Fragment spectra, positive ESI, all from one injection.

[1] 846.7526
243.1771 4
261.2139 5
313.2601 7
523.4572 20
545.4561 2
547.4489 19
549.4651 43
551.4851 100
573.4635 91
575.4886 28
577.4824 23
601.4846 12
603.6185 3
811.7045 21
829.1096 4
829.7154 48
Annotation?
Ion formula C53H100NO6+; adduct and structure open. Much of the strong signal is not assigned to this ion. RT = 1644 s

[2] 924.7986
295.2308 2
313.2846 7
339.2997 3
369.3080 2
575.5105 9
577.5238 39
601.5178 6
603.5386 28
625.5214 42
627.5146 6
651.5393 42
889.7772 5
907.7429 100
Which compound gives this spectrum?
Tentative composition C59H106NO6+. RT = 1647 s

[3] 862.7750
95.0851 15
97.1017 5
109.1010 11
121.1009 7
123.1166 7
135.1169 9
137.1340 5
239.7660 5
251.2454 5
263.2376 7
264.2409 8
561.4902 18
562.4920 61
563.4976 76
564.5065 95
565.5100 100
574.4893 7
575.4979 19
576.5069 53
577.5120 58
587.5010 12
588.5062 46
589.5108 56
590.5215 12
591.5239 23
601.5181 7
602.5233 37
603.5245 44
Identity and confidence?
Tentative composition C54H102NO6+. The selected precursor is its M+2 isotope peak. RT = 1645 s

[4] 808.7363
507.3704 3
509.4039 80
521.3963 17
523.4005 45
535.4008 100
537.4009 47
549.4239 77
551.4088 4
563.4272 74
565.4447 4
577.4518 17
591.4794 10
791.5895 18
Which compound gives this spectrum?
Ion formula C50H98NO6+; adduct and structure open. A better scan would help confirm this. Much of the strong signal is not assigned to this ion. RT = 1640 s

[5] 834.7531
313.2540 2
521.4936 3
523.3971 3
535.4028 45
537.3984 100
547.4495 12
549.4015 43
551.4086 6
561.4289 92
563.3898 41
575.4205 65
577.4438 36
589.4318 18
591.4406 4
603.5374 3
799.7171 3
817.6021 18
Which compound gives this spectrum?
Ion formula C52H100NO6+; adduct and structure open. A better scan would help confirm this. Much of the strong signal is not assigned to this ion. RT = 1647 s

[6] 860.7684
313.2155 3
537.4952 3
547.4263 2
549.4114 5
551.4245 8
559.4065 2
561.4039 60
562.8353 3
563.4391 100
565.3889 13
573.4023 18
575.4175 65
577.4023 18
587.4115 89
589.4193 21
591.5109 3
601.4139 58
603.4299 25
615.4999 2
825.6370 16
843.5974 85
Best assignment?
Tentative composition C54H102NO6+. Much of the strong signal is not assigned to this ion. RT = 1649 s

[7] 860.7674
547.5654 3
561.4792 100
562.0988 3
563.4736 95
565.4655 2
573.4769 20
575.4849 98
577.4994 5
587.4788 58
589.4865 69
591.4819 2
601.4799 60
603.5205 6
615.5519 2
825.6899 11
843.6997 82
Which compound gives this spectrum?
Tentative composition C54H102NO6+. Much of the strong signal is not assigned to this ion. RT = 1641 s

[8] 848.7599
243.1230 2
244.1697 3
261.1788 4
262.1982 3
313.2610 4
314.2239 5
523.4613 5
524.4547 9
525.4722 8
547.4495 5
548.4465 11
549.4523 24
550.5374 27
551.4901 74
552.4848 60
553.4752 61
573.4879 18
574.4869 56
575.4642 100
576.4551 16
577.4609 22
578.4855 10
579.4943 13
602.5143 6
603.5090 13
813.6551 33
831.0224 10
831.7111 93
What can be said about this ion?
Tentative composition C53H100NO6+. The selected precursor is its M+2 isotope peak. RT = 1643 s

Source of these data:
Organism: Homo sapiens
Mass spectrometer: LTQ Velos ETD
Material: blood plasma
Method: LC-MS/MS lipidomics positive mode
Clinical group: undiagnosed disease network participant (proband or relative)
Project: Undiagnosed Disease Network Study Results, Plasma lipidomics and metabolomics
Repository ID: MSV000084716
